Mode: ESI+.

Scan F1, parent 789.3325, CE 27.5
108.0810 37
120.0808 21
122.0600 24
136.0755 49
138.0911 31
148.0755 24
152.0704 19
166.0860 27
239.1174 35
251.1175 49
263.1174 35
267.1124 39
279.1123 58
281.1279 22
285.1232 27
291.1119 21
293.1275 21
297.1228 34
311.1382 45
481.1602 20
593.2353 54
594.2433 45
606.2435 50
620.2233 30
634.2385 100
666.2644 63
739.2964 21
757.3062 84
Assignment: Ion C41H49N4O12+, likely [M+H]+ of C41H48N4O12; structure open. Estimated probability 0.77.
Fragment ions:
757.3062 C40H45N4O11+ (loss of CH4O)
739.2964 C40H43N4O10+ (loss of CH6O2)
666.2644 C34H40N3O11+
634.2385 C33H36N3O10+
620.2233 C32H34N3O10+
606.2435 C32H36N3O9+
594.2433 C31H36N3O9+
593.2353 C28H37N2O12+
481.1602 C25H25N2O8+
297.1228 C17H17N2O3+
285.1232 C16H17N2O3+
281.1279 C17H17N2O2+
279.1123 C17H15N2O2+
267.1124 C16H15N2O2+
263.1174 C17H15N2O+
251.1175 C16H15N2O+
239.1174 C15H15N2O+
166.0860 C9H12NO2+
152.0704 C8H10NO2+
148.0755 C9H10NO+
138.0911 C8H12NO+
136.0755 C8H10NO+
122.0600 C7H8NO+
120.0808 C8H10N+
108.0810 C7H10N+

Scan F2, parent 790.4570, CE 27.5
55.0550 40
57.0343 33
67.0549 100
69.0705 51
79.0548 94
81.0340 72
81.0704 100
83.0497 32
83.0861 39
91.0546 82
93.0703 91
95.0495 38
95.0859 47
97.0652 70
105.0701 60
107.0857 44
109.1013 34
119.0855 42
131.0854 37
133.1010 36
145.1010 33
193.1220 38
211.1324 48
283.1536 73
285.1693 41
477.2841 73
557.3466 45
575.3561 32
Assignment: By mass alone: 145.1010 C11H13+, 133.1010 C10H13+, 131.0854 C10H11+, 119.0855 C9H11+, 109.1013 C8H13+, 107.0857 C8H11+, 105.0701 C8H9+, 97.0652 C6H9O+, 95.0859 C7H11+, 95.0495 C6H7O+, 93.0703 C7H9+, 91.0546 C7H7+, 83.0861 C6H11+, 83.0497 C5H7O+, 81.0704 C6H9+, 81.0340 C5H5O+. Possible markers: 91.0546 (benzyl or tropylium). No formula scored well. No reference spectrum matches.

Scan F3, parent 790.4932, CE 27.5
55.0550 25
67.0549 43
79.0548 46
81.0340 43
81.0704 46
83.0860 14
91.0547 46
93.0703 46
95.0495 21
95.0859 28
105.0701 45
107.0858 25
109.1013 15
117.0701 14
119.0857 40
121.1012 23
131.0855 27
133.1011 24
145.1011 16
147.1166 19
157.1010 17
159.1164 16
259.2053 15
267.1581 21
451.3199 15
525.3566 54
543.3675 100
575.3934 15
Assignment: By mass alone: 159.1164 C12H15+, 157.1010 C12H13+, 147.1166 C11H15+, 145.1011 C11H13+, 133.1011 C10H13+, 131.0855 C10H11+, 121.1012 C9H13+, 119.0857 C9H11+, 117.0701 C9H9+, 109.1013 C8H13+, 107.0858 C8H11+, 105.0701 C8H9+, 95.0859 C7H11+, 95.0495 C6H7O+, 93.0703 C7H9+, 91.0547 C7H7+, 83.0860 C6H11+, 81.0704 C6H9+, 81.0340 C5H5O+. Possible markers: 91.0547 (benzyl or tropylium). No formula scored well. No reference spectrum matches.

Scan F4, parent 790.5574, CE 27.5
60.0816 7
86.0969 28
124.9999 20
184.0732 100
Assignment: A weak lead: PC 34:2;O2, C42H80NO10P, [M+H]+. Estimated probability 0.64.
Fragment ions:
184.0732 C5H15NO4P+
124.9999 C2H6O4P+
86.0969 C5H12N+
60.0816 C3H10N+

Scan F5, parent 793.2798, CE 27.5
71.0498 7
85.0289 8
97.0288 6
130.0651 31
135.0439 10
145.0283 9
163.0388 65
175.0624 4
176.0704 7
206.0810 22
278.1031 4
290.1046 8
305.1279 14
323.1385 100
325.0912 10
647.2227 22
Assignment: Losses from the precursor: C6H10O4 to 647.2227. By mass alone: 130.0651 C9H8N+, 97.0288 C5H5O2+, 85.0289 C4H5O2+. Possible markers: 130.0651 (indole methylene). No formula scored well. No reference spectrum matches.

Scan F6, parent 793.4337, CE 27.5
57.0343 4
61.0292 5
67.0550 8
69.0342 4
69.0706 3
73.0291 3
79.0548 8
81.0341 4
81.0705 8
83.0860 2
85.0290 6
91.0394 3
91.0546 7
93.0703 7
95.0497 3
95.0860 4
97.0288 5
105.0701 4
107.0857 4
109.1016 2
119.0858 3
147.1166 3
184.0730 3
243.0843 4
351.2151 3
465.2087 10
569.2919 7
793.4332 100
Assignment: By mass alone: 147.1166 C11H15+, 119.0858 C9H11+, 109.1016 C8H13+, 107.0857 C8H11+, 105.0701 C8H9+, 97.0288 C5H5O2+, 95.0860 C7H11+, 95.0497 C6H7O+, 93.0703 C7H9+, 91.0546 C7H7+, 91.0394 C3H7O3+, 85.0290 C4H5O2+, 83.0860 C6H11+, 81.0341 C5H5O+. Possible markers: 91.0546 (benzyl or tropylium). No formula scored well. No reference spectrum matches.

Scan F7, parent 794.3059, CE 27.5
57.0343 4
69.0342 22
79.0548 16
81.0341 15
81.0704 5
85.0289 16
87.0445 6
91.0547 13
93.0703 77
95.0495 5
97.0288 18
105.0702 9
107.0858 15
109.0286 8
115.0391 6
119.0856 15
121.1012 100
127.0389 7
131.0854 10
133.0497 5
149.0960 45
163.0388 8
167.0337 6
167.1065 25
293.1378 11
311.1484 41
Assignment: Ion C34H52NO20+, likely [M+NH4]+ of C34H48O20; structure open. Estimated probability 0.70.
Fragment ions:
311.1484 C16H23O6+
293.1378 C16H21O5+
167.1065 C10H15O2+
167.0337 C8H7O4+
163.0388 C9H7O3+
149.0960 C10H13O+
133.0497 C5H9O4+
131.0854 C10H11+
127.0389 C6H7O3+
121.1012 C9H13+
119.0856 C9H11+
115.0391 C5H7O3+
109.0286 C6H5O2+
107.0858 C8H11+
105.0702 C8H9+
97.0288 C5H5O2+
95.0495 C6H7O+
93.0703 C7H9+
91.0547 C7H7+
87.0445 C4H7O2+
85.0289 C4H5O2+
81.0704 C6H9+
81.0341 C5H5O+
79.0548 C6H7+
69.0342 C4H5O+
57.0343 C3H5O+

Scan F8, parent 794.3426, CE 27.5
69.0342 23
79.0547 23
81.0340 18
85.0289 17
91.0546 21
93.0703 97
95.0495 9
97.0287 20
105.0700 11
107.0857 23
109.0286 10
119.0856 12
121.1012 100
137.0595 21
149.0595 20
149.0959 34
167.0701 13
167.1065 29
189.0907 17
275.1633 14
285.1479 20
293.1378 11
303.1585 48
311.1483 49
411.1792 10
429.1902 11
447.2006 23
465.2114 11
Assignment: Best ion formula, uncertain: C35H56NO19+. Estimated probability 0.82.
Fragment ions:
465.2114 C24H33O9+
447.2006 C24H31O8+
429.1902 C24H29O7+
411.1792 C24H27O6+
311.1483 C16H23O6+
303.1585 C18H23O4+
293.1378 C16H21O5+
285.1479 C18H21O3+
189.0907 C12H13O2+
167.1065 C10H15O2+
167.0701 C9H11O3+
149.0959 C10H13O+
149.0595 C9H9O2+
137.0595 C8H9O2+
121.1012 C9H13+
119.0856 C9H11+
109.0286 C6H5O2+
107.0857 C8H11+
105.0700 C8H9+
97.0287 C5H5O2+
95.0495 C6H7O+
93.0703 C7H9+
91.0546 C7H7+
85.0289 C4H5O2+
81.0340 C5H5O+
79.0547 C6H7+
69.0342 C4H5O+

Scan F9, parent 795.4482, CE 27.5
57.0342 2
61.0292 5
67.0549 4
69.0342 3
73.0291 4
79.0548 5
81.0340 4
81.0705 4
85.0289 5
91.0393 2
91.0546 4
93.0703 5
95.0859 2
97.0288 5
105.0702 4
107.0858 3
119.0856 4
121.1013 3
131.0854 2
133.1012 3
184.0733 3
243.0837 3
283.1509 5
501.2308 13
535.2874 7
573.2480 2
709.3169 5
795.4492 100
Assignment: Best ion formula, uncertain: C40H68NaO14+. Estimated probability 0.59.
Fragment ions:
795.4492 C40H68NaO14+ (precursor)
535.2874 C27H44NaO9+
501.2308 C22H38NaO11+
283.1509 C13H24NaO5+
243.0837 C9H16NaO6+
184.0733 C9H12O4+•
133.1012 C10H13+
131.0854 C10H11+
121.1013 C9H13+
119.0856 C9H11+
107.0858 C8H11+
105.0702 C8H9+
97.0288 C5H5O2+
95.0859 C7H11+
93.0703 C7H9+
91.0546 C7H7+
91.0393 C3H7O3+
85.0289 C4H5O2+
81.0705 C6H9+
81.0340 C5H5O+
79.0548 C6H7+
73.0291 C3H5O2+
69.0342 C4H5O+
67.0549 C5H7+
61.0292 C2H5O2+
57.0342 C3H5O+

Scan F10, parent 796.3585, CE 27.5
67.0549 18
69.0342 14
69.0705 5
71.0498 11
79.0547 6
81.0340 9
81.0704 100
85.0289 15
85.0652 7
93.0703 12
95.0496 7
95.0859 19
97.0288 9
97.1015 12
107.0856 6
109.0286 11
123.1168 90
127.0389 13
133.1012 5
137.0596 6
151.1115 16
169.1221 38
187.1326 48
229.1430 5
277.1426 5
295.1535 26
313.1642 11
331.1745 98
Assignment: By mass alone: 169.1221 C10H17O2+, 151.1115 C10H15O+, 127.0389 C6H7O3+, 123.1168 C9H15+, 109.0286 C6H5O2+, 107.0856 C8H11+, 97.1015 C7H13+, 97.0288 C5H5O2+, 95.0859 C7H11+, 95.0496 C6H7O+, 93.0703 C7H9+, 85.0652 C5H9O+, 85.0289 C4H5O2+, 81.0704 C6H9+, 81.0340 C5H5O+, 79.0547 C6H7+. No formula scored well. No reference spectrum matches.

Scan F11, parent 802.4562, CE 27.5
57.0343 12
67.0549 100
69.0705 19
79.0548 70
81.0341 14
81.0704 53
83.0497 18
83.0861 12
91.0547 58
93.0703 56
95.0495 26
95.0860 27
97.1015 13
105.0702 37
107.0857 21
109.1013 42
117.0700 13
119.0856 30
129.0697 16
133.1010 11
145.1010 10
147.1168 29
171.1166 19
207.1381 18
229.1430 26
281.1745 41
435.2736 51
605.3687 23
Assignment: By mass alone: 171.1166 C13H15+, 147.1168 C11H15+, 145.1010 C11H13+, 133.1010 C10H13+, 129.0697 C10H9+, 119.0856 C9H11+, 117.0700 C9H9+, 109.1013 C8H13+, 107.0857 C8H11+, 105.0702 C8H9+, 97.1015 C7H13+, 95.0860 C7H11+, 95.0495 C6H7O+, 93.0703 C7H9+, 91.0547 C7H7+, 83.0861 C6H11+, 83.0497 C5H7O+, 81.0704 C6H9+. Possible markers: 91.0547 (benzyl or tropylium). No formula scored well. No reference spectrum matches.

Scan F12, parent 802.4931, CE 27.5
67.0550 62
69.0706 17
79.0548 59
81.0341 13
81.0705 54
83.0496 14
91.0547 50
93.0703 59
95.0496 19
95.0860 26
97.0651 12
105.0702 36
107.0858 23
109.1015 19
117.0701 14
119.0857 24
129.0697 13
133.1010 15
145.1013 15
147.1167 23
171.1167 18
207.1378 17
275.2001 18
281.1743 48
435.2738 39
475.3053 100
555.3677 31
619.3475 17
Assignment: By mass alone: 171.1167 C13H15+, 147.1167 C11H15+, 145.1013 C11H13+, 133.1010 C10H13+, 129.0697 C10H9+, 119.0857 C9H11+, 117.0701 C9H9+, 109.1015 C8H13+, 107.0858 C8H11+, 105.0702 C8H9+, 97.0651 C6H9O+, 95.0860 C7H11+, 95.0496 C6H7O+, 93.0703 C7H9+, 91.0547 C7H7+, 83.0496 C5H7O+. Possible markers: 91.0547 (benzyl or tropylium). No formula scored well. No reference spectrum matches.

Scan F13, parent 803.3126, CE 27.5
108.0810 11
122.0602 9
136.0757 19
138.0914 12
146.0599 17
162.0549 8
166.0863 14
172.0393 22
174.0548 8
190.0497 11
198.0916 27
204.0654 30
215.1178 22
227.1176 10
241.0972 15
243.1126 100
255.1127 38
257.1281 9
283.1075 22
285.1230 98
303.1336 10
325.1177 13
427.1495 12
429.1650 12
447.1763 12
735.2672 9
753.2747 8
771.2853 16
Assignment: Best ion formula, uncertain: C41H47N4O13+. Estimated probability 0.59.
Fragment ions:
771.2853 C40H43N4O12+ (loss of CH4O)
753.2747 C40H41N4O11+ (loss of CH6O2)
735.2672 C40H39N4O10+ (loss of CH8O3)
447.1763 C22H27N2O8+
325.1177 C18H17N2O4+
303.1336 C16H19N2O4+
285.1230 C16H17N2O3+
283.1075 C16H15N2O3+
257.1281 C15H17N2O2+
255.1127 C15H15N2O2+
243.1126 C14H15N2O2+
241.0972 C14H13N2O2+
227.1176 C14H15N2O+
215.1178 C13H15N2O+
204.0654 C11H10NO3+
198.0916 C13H12NO+
190.0497 C10H8NO3+
174.0548 C10H8NO2+
172.0393 C10H6NO2+
166.0863 C9H12NO2+
162.0549 C9H8NO2+
146.0599 C9H8NO+
138.0914 C8H12NO+
136.0757 C8H10NO+
122.0602 C7H8NO+
108.0810 C7H10N+

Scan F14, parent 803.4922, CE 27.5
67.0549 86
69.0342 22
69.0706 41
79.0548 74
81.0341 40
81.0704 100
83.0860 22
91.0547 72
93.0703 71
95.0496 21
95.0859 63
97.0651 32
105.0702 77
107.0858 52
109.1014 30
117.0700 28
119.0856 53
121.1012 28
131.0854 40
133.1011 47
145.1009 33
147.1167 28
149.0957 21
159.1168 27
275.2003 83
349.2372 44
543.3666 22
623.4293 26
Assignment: Losses from the precursor: C6H12O6 to 623.4293. By mass alone: 159.1168 C12H15+, 149.0957 C10H13O+, 147.1167 C11H15+, 145.1009 C11H13+, 133.1011 C10H13+, 131.0854 C10H11+, 121.1012 C9H13+, 119.0856 C9H11+, 117.0700 C9H9+, 109.1014 C8H13+, 107.0858 C8H11+, 105.0702 C8H9+, 97.0651 C6H9O+, 95.0859 C7H11+, 95.0496 C6H7O+, 93.0703 C7H9+, 91.0547 C7H7+, 83.0860 C6H11+, 81.0704 C6H9+, 81.0341 C5H5O+. Possible markers: 91.0547 (benzyl or tropylium). No formula scored well. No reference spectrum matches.

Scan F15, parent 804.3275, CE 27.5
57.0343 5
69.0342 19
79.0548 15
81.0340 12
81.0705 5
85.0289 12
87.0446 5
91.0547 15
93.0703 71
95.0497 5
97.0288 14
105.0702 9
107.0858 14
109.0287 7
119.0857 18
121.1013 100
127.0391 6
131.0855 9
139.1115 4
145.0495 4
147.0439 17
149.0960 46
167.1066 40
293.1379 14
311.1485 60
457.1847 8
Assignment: Best ion formula, uncertain: C36H54NO19+. Estimated probability 0.82.
Fragment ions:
457.1847 C25H29O8+
311.1485 C16H23O6+
293.1379 C16H21O5+
167.1066 C10H15O2+
149.0960 C10H13O+
147.0439 C9H7O2+
145.0495 C6H9O4+
139.1115 C9H15O+
131.0855 C10H11+
127.0391 C6H7O3+
121.1013 C9H13+
119.0857 C9H11+
109.0287 C6H5O2+
107.0858 C8H11+
105.0702 C8H9+
97.0288 C5H5O2+
95.0497 C6H7O+
93.0703 C7H9+
91.0547 C7H7+
87.0446 C4H7O2+
85.0289 C4H5O2+
81.0705 C6H9+
81.0340 C5H5O+
79.0548 C6H7+
69.0342 C4H5O+
57.0343 C3H5O+

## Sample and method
Study organism: Catalpa ovata
MS platform: Q Exactive
Dataset: Reference metabolome of Catalpa ovata, several tissues, redundant spectra removed
